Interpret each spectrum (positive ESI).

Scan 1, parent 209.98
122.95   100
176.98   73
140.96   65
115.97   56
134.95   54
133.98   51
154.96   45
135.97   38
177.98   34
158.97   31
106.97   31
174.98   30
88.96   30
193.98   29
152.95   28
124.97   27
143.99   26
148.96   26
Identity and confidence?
Reads as inorganic or metal-containing ion. Elutes at 242 s.

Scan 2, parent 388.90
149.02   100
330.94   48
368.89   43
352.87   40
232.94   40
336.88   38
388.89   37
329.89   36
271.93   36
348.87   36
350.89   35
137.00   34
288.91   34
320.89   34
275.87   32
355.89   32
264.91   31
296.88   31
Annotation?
Reads as inorganic or metal-containing ion. Elutes at 243 s.

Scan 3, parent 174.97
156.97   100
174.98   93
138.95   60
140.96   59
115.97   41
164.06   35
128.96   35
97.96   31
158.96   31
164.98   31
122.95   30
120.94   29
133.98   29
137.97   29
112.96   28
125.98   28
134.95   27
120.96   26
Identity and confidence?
Reads as inorganic or metal-containing ion. Elutes at 249 s.

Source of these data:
Organism or sample type: Homo sapiens
MS platform: maXis
Preparation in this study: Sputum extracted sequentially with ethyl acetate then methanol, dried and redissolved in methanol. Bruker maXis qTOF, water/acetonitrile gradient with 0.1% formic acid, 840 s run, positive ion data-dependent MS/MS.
Material: sputum
Extract: ethyl acetate then methanol
Method: Bruker maXis qTOF, positive mode, LC-MS/MS
Clinical group: cystic fibrosis
Project: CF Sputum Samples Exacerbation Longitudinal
Tags: cystic fibrosis, sputum
